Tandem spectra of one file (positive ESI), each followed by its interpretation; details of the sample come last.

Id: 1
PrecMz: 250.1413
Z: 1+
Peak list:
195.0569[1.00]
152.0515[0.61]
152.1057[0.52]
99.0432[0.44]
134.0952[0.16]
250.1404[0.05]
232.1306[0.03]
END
Ion formula probably C14H20NO3+. Some main peaks are unassigned, so the spectrum may be mixed. RT = 168 s

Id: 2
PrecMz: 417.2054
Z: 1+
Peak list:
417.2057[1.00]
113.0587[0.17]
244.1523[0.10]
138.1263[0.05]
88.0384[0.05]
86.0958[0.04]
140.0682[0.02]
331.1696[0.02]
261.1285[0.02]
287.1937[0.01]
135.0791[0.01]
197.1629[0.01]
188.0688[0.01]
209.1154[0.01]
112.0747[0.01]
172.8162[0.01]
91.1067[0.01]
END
Fragments with one fitting formula: 138.1263 C9H16N+, 135.0791 C9H11O+, 113.0587 C6H9O2+, 112.0747 C6H10NO+, 88.0384 C3H6NO2+, 86.0958 C5H12N+. Often a marker: 86.0958 (leucine or isoleucine immonium); isomers are possible. No confident formula. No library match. RT = 169 s

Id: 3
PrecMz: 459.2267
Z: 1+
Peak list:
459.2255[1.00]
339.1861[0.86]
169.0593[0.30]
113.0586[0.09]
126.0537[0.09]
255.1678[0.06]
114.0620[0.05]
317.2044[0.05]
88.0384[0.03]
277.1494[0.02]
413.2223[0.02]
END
C19H36N2NaO9+; most likely C19H36N2O9 as [M+Na]+. No structure assigned. Class: Carboxylic acids and derivatives. Another ion of the same compound would help confirm this. (p = 0.87). RT = 170 s.
Fragment ions: m/z 459.2255 C19H36N2NaO9+ precursor | m/z 339.1861 C15H28N2NaO5+ | m/z 255.1678 C13H23N2O3+ | m/z 169.0593 C7H9N2O3+ | m/z 126.0537 C6H8NO2+ | m/z 113.0586 C6H9O2+

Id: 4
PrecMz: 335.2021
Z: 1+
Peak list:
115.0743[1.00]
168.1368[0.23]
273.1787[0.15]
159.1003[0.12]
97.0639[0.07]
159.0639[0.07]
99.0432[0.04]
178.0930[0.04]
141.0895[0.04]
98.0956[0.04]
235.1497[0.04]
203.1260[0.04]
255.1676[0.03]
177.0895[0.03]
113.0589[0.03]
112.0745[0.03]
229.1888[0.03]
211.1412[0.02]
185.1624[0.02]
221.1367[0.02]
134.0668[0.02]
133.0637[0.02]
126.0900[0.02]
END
Tentatively O=C(CCCCCO)OCCCCCC(=O)OCCOCCO (C16H30O7, [M+H]+). A better scan would help confirm this. (p = 0.61). RT = 174 s.
Candidates for C16H30O7 [M+H]+, with the chance of each: O=C(CCCCCO)OCCCCCC(=O)OCCOCCO (0.61) | 2-[2-(6-hydroxyhexanoyloxy)ethoxy]ethyl 6-hydroxyhexanoate, O=C(CCCCCO)OCCOCCOC(=O)CCCCCO (0.03) | none of these (0.36)
Fragment ions: m/z 159.1003 C8H15O3+ | m/z 159.0639 C7H11O4+ | m/z 115.0743 C6H11O2+ | m/z 99.0432 C5H7O2+ | m/z 97.0639 C6H9O+

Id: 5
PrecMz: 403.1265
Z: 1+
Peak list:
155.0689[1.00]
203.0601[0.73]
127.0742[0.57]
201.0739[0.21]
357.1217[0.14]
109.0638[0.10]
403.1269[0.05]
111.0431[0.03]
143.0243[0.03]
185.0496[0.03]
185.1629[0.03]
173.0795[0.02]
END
Mass differences fit CH2O2 to 357.1217. Tentative formulas, best first: C21H24O6P+ 0.78. If C21H24O6P+: fragment formulas: 357.1217 C20H22O4P+, 155.0689 C8H11O3+, 127.0742 C7H11O2+, 109.0638 C7H9O+. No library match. RT = 175 s

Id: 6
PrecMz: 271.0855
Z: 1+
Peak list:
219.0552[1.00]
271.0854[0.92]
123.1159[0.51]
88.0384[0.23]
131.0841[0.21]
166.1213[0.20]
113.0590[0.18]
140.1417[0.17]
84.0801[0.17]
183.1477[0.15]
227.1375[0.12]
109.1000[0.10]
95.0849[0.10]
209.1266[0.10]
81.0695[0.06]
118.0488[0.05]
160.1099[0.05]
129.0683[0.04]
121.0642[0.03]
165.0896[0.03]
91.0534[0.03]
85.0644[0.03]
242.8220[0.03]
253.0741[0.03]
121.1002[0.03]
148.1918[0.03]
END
Fragments with one fitting formula: 131.0841 C10H11+, 118.0488 C4H8NO3+, 113.0590 C6H9O2+, 95.0849 C7H11+, 88.0384 C3H6NO2+, 84.0801 C5H10N+, 81.0695 C6H9+. Often a marker: 84.0801 (lysine or pipecolate immonium); isomers are possible. No confident formula. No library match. RT = 178 s

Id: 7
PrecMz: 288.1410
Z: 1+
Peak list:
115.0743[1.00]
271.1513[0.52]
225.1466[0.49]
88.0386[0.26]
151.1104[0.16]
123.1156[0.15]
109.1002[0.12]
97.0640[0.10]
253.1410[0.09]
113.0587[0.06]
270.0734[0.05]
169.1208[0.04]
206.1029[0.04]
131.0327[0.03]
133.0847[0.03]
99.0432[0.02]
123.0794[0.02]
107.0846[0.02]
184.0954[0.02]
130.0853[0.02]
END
Fragments with one fitting formula: 151.1104 C10H15O+, 123.1156 C9H15+, 115.0743 C6H11O2+, 109.1002 C8H13+, 97.0640 C6H9O+, 88.0386 C3H6NO2+. No confident formula. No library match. RT = 183 s

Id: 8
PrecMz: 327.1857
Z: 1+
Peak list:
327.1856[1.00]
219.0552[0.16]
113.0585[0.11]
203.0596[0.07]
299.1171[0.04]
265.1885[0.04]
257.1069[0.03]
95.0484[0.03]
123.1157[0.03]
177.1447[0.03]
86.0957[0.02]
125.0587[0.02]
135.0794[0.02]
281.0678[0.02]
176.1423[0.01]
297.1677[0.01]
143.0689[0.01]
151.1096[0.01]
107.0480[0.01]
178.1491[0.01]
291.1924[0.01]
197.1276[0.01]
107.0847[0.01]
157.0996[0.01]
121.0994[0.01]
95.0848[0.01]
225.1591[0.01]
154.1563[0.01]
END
Ion formula probably C14H28N2NaO5+. Another ion of the same compound would help confirm this. RT = 184 s

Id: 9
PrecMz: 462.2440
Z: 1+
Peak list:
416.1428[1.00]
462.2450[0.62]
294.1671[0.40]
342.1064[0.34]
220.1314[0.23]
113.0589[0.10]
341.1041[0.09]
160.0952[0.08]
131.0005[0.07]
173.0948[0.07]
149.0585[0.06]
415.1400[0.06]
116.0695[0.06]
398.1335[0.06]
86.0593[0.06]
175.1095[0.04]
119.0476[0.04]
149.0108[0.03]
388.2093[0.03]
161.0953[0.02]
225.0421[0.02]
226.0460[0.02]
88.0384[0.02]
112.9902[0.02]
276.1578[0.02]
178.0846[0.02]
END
Ion formula probably C25H36NO7+. Another ion of the same compound would help confirm this. RT = 186 s

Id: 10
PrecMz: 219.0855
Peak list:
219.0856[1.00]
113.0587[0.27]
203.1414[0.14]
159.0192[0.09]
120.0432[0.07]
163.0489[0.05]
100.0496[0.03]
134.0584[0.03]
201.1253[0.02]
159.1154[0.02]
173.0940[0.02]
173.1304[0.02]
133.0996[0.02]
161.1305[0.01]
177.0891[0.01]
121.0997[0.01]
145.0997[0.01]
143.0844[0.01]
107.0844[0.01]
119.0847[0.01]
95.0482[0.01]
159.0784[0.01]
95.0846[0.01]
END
Fragments with one fitting formula: 113.0587 C6H9O2+, 100.0496 C3H6N3O+. No confident formula. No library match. RT = 204 s

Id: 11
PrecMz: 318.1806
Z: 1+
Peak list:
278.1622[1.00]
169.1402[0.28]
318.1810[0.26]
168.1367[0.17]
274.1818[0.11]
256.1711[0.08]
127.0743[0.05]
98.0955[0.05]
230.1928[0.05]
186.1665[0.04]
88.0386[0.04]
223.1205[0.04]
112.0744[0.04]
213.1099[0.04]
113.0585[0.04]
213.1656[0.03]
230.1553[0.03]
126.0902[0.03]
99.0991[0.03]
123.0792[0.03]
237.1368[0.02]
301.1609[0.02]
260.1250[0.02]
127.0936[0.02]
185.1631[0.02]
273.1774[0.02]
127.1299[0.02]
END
Fragments with one fitting formula: 168.1367 C10H18NO+, 127.0743 C7H11O2+. No confident formula. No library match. RT = 208 s

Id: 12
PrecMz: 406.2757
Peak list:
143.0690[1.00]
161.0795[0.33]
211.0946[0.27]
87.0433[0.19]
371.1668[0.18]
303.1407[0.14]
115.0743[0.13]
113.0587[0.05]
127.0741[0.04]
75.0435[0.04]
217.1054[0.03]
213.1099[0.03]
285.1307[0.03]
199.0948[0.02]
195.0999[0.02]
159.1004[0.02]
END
Tentative formulas, best first: C20H40NO7+ 0.53. If right, neutral C20H36O7, [M+NH4]+. If C20H40NO7+: main product ions: 211.0946 C11H15O4+, 161.0795 C7H13O4+, 143.0690 C7H11O3+, 127.0741 C7H11O2+, 115.0743 C6H11O2+, 113.0587 C6H9O2+, 87.0433 C4H7O2+. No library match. RT = 215 s

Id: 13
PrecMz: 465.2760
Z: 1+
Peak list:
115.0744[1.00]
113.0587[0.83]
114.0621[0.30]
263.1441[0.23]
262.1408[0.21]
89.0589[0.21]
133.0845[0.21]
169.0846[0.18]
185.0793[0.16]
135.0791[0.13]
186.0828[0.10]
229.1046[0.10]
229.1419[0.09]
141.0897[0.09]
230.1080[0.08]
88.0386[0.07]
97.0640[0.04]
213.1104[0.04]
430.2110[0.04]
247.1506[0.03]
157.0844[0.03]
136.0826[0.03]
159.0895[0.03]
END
Fragments with one fitting formula: 141.0897 C8H13O2+, 135.0791 C9H11O+, 133.0845 C6H13O3+, 115.0744 C6H11O2+, 113.0587 C6H9O2+, 89.0589 C4H9O2+, 88.0386 C3H6NO2+. Often a marker: 133.0845 (polyethylene glycol unit), 89.0589 (polyethylene glycol unit); isomers are possible. No confident formula. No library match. RT = 216 s

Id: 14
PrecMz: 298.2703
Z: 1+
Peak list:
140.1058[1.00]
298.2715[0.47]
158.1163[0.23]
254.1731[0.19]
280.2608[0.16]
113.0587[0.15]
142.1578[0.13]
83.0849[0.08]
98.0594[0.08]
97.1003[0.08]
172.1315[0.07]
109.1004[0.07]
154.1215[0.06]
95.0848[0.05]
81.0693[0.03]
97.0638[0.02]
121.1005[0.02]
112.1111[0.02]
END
Ion formula probably C18H36NO2+. (p = 0.86). RT = 232 s.
Fragment ions: m/z 298.2715 C18H36NO2+ precursor | m/z 280.2608 C18H34NO+ | m/z 172.1315 C9H18NO2+ | m/z 158.1163 C8H16NO2+ | m/z 154.1215 C9H16NO+ | m/z 142.1578 C9H20N+ | m/z 140.1058 C8H14NO+ | m/z 113.0587 C6H9O2+ | m/z 109.1004 C8H13+ | m/z 98.0594 C5H8NO+ | m/z 97.1003 C7H13+ | m/z 95.0848 C7H11+ | m/z 83.0849 C6H11+

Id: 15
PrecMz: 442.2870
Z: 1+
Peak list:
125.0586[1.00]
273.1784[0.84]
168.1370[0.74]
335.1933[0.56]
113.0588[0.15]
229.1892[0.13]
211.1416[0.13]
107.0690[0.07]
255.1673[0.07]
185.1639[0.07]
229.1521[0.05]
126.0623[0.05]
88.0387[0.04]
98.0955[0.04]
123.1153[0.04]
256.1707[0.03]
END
Tentative formulas, best first: C22H40N3O6+ 0.65. If right, neutral C22H39N3O6, [M+H]+. If C22H40N3O6+: assigned ions: 273.1784 C13H25N2O4+, 255.1673 C13H23N2O3+, 229.1892 C12H25N2O2+, 229.1521 C11H21N2O3+, 211.1416 C11H19N2O2+, 185.1639 C10H21N2O+, 168.1370 C10H18NO+, 125.0586 C7H9O2+, 113.0588 C6H9O2+, 107.0690 C4H11O3+, 98.0955 C6H12N+, 88.0387 C3H6NO2+. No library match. RT = 234 s

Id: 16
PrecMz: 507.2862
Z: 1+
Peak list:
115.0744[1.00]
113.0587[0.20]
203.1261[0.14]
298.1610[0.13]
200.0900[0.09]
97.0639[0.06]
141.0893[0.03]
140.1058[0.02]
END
Ion formula probably C23H43N2O10+. Another ion of the same compound would help confirm this. (p = 0.61). RT = 236 s.
Fragment ions: m/z 298.1610 C15H24NO5+ | m/z 203.1261 C10H19O4+ | m/z 200.0900 C9H14NO4+ | m/z 115.0744 C6H11O2+ | m/z 113.0587 C6H9O2+ | m/z 97.0639 C6H9O+

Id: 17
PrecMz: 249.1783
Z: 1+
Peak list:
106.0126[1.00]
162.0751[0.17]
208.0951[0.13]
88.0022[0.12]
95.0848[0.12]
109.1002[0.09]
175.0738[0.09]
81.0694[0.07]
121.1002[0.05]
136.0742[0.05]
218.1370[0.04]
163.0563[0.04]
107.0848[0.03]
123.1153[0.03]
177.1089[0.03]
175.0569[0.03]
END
Tentative formulas, best first: C11H25N2O4+ 0.76. If C11H25N2O4+: fragments: 218.1370 C10H20NO4+, 162.0751 C6H12NO4+, 136.0742 C8H10NO+, 121.1002 C9H13+, 109.1002 C8H13+, 106.0126 C2H4NO4+, 95.0848 C7H11+, 88.0022 C2H2NO3+, 81.0694 C6H9+. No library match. RT = 239 s

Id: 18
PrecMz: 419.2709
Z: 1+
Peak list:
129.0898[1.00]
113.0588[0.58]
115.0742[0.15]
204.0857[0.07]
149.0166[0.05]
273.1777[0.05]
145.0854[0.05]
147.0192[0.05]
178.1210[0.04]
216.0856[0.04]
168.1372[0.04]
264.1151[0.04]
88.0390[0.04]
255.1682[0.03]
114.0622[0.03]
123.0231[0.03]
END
Tentative formulas, best first: C20H39N2O7+ 0.71. If C20H39N2O7+: fragments: 273.1777 C13H25N2O4+, 216.0856 C9H14NO5+, 204.0857 C8H14NO5+, 178.1210 C11H16NO+, 168.1372 C10H18NO+, 145.0854 C7H13O3+, 129.0898 C7H13O2+, 115.0742 C6H11O2+, 113.0588 C6H9O2+. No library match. RT = 245 s

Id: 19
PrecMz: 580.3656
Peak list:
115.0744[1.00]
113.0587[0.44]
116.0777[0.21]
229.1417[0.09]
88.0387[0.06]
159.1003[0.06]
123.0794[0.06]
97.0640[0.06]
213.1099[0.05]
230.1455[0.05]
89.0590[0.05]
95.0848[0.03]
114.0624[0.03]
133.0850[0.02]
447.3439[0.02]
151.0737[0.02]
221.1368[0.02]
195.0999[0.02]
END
Ion formula probably C28H54NO11+. A better scan would help confirm this. (p = 0.78). RT = 249 s.
Fragment ions: m/z 229.1417 C12H21O4+ | m/z 213.1099 C11H17O4+ | m/z 159.1003 C8H15O3+ | m/z 123.0794 C8H11O+ | m/z 115.0744 C6H11O2+ | m/z 113.0587 C6H9O2+ | m/z 97.0640 C6H9O+ | m/z 89.0590 C4H9O2+ | m/z 88.0387 C3H6NO2+

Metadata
Sample origin: Homo sapiens
Instrument: Q Exactive
Study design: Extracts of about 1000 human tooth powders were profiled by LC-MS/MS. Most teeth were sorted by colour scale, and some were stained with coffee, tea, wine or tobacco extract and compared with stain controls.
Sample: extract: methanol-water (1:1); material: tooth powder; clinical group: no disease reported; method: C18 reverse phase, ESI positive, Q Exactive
Data set: phase2 1000 teeth
